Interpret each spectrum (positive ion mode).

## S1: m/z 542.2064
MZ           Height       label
82.904       5
149.059      5            C9H9O2+
181.087      6            C10H13O3+
193.086      18           C11H13O3+
209.081      31           C11H13O4+
211.097      100          C11H15O4+
219.744      4
223.043      6            C11H11O3S+
269.128      4
334.890      8
334.932      12
Result: Tentative composition C25H36NO10S+. Confidence 0.83. Observed at 248 s.

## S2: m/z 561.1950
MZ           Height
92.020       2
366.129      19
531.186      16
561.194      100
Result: Ion C26H34NaO12+, likely [M+Na]+ of C26H34O12; structure open. Observed at 269 s.

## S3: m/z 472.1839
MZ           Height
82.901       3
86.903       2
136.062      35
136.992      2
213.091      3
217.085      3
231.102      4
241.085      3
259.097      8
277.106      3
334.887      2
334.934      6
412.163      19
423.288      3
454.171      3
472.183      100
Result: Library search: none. Ranked ion formulas (unconfirmed): C22H26N5O7+ (65% of fragment height). Neutral losses: C2H4O2 to 412.163. By mass alone: 136.062 C5H6N5+. Observed at 250 s.

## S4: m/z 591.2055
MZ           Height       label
60.896       3
65.986       3
89.060       9            C4H9O2+
133.086      5            C6H13O3+
161.060      10           C10H9O2+
179.938      3
193.087      4            C11H13O3+
215.068      23           C11H12NaO3+
394.124      21           C17H23NaO9+•
413.160      4            C21H26NaO7+
477.878      3
591.205      100          precursor
Result: Tentatively COc1cc(C(O)C(CO)Oc2c(OC)cc(C=CCOC3OC(CO)C(O)C(O)C3O)cc2OC)ccc1O or a related isomer (C27H36O13, [M+Na]+). Confidence 0.51. Observed at 256 s.
Candidates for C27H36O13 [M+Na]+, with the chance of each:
  COc1cc(C(O)C(CO)Oc2c(OC)cc(C=CCOC3OC(CO)C(O)C(O)C3O)cc2OC)ccc1O 32%
  none of these 68%

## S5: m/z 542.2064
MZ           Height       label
149.060      3
167.071      3
177.055      5            C10H9O3+
181.086      6            C10H13O3+
193.086      23           C11H13O3+
209.081      26           C11H13O4+
211.097      100          C11H15O4+
223.042      4
Result: Tentative composition C25H36NO10S+. Confidence 0.83. Observed at 251 s.

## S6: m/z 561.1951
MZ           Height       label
85.950       1
131.050      17           C9H7O+
152.905      1
161.060      8            C10H9O2+
163.076      14           C10H11O2+
185.057      33           C10H10NaO2+
203.053      9            C6H12NaO6+
218.055      2
219.063      11           C10H12NaO4+
229.086      1
272.172      1
290.935      1
363.757      1
364.114      2
381.131      10           C20H22NaO6+
383.148      7            C20H24NaO6+
408.006      1
561.195      100          precursor
Result: Tentatively COc1cc(C(O)C(CO)Oc2ccc(C=CCOC3OC(CO)C(O)C(O)C3O)cc2OC)ccc1O or a related isomer (C26H34O12, [M+Na]+). Confidence 0.51. Observed at 237 s.
Candidates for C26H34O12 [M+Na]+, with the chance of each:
  COc1cc(C(O)C(CO)Oc2ccc(C=CCOC3OC(CO)C(O)C(O)C3O)cc2OC)ccc1O 14%
  COc1cc(C(OC2OC(CO)C(O)C(O)C2O)C(CO)Oc2ccc(C=CCO)cc2OC)ccc1O 5%
  none of these 81%

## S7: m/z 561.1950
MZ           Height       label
64.056       2
65.072       2
92.091       2
101.020      2
131.049      20           C9H7O+
161.059      8            C10H9O2+
163.076      12           C10H11O2+
180.783      2
185.058      28           C10H10NaO2+
201.054      3
203.053      6            C6H12NaO6+
218.055      3
219.063      9            C10H12NaO4+
232.760      2
381.131      8            C20H22NaO6+
383.147      9            C20H24NaO6+
561.194      100          precursor
Result: Tentatively COc1cc(C(O)C(CO)Oc2ccc(C=CCOC3OC(CO)C(O)C(O)C3O)cc2OC)ccc1O or a related isomer (C26H34O12, [M+Na]+). Confidence 0.51. Observed at 238 s.
Candidates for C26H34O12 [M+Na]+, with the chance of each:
  COc1cc(C(O)C(CO)Oc2ccc(C=CCOC3OC(CO)C(O)C(O)C3O)cc2OC)ccc1O 14%
  COc1cc(C(OC2OC(CO)C(O)C(O)C2O)C(CO)Oc2ccc(C=CCO)cc2OC)ccc1O 5%
  none of these 81%

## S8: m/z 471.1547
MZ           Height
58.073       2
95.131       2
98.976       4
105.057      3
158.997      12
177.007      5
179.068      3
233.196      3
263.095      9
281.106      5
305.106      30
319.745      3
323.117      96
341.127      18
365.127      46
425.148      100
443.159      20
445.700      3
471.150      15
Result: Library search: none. Ranked ion formulas (unconfirmed): C18H31O12S+ (70% of fragment height). Observed at 236 s.

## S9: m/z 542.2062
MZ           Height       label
149.059      2
177.055      5            C10H9O3+
181.086      6            C10H13O3+
193.086      21           C11H13O3+
209.081      33           C11H13O4+
211.097      100          C11H15O4+
223.042      5
Result: Tentative composition C25H36NO10S+. Confidence 0.83. Observed at 247 s.

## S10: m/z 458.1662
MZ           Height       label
130.087      20           C6H12NO2+
132.040      6
136.076      24           C8H10NO+
165.055      35           C9H9O3+
182.081      100          C9H12NO3+
233.937      6
298.285      6
346.116      7
398.857      7
Result: Ion C20H28NO11+, likely [M+H]+ of C20H27NO11; structure open. Class: Carboxylic acids and derivatives. Confidence 0.70. Observed at 116 s.

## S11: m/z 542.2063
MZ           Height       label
149.060      3
167.070      4
177.055      6            C10H9O3+
181.086      4
193.086      22           C11H13O3+
209.081      30           C11H13O4+
211.097      100          C11H15O4+
223.043      4            C11H11O3S+
334.899      3
Result: Tentative composition C25H36NO10S+. Confidence 0.83. Observed at 248 s.

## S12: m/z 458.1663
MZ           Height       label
55.953       3
62.037       4
115.039      6            C5H7O3+
136.076      13           C8H10NO+
142.074      4
165.054      31           C9H9O3+
182.081      100          C9H12NO3+
198.785      4
202.934      4
219.961      16
325.361      4
Result: Ion C20H28NO11+, likely [M+H]+ of C20H27NO11; structure open. Class: Carboxylic acids and derivatives. Confidence 0.70. Observed at 138 s.

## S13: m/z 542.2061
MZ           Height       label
54.014       5
69.936       6
82.908       7
163.076      11           C10H11O2+
193.086      22           C11H13O3+
209.081      27           C11H13O4+
211.096      100          C11H15O4+
334.944      18
334.978      8
Result: Tentative composition C25H36NO10S+. Confidence 0.83. Observed at 252 s.

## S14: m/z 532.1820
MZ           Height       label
84.081       5            C5H10N+
128.071      8            C6H10NO2+
147.044      100          C9H7O2+
230.081      8            C13H12NO3+
248.092      13           C13H14NO4+
249.039      5            C12H9O6+
276.122      5
285.076      7            C16H13O5+
288.121      6
292.081      5
296.091      6
302.102      9
314.102      9
315.087      22           C17H15O6+
324.145      5            C16H22NO6+
332.114      15           C17H18NO6+
346.092      7
350.132      10           C25H18O2+•
363.123      6            C22H19O5+
368.148      16           C18H24O8+•
376.101      14           C15H20O11+•
394.113      20
400.140      5            C21H22NO7+
405.134      7            C24H21O6+
412.140      15           C22H22NO7+
422.162      20           C24H24NO6+
424.141      14           C23H22NO7+
434.155      13
442.151      8            C23H24NO8+
452.169      10           C22H28O10+•
466.149      43           C22H26O11+•
470.180      6
478.152      5            C26H24NO8+
496.163      29           C26H26NO9+
514.171      72           C26H28NO10+
532.183      9            precursor
Result: Tentative composition C26H30NO11+. Confidence 0.87. Observed at 264 s.

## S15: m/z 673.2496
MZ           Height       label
57.040       4
151.039      100          C8H7O3+
169.050      17           C8H9O4+
219.102      21           C13H15O3+
313.092      10
Result: Tentatively COc1cc(C(=O)OCC2OC(OCC3C(CO)Cc4cc(OC)c(O)cc4C3c3ccc(O)c(OC)c3)C(O)C(O)C2O)ccc1O or a related isomer (C34H40O14, [M+H]+). Class: Lignan glycosides. Confidence 0.51. Observed at 268 s.
Candidates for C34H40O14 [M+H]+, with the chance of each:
  COc1cc(C(=O)OCC2OC(OCC3C(CO)Cc4cc(OC)c(O)cc4C3c3ccc(O)c(OC)c3)C(O)C(O)C2O)ccc1O 31%
  Saccharumoside A, COc1cc(C(=O)OCC2OC(Oc3ccc(C4Oc5c(OC)cc(CCCO)cc5C4CO)cc3OC)C(O)C(O)C2O)ccc1O 10%
  COc1cc(OC2OC(COC(=O)c3ccc(O)c(OC)c3)C(O)C(O)C2O)cc(C2Oc3c(OC)cc(CCCO)cc3C2CO)c1 9%
  none of these 50%

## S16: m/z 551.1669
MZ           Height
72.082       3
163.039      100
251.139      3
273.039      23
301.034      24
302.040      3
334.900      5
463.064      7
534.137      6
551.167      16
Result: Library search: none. Formula: undetermined. Observed at 266 s.

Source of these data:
Source: Anemone tomentosa
Acquired on: Orbitrap Fusion
Study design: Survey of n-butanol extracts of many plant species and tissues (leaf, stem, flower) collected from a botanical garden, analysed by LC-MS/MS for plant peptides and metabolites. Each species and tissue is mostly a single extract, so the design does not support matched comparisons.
Run details: material: flower; setting: botanical garden, adult live plants
Study: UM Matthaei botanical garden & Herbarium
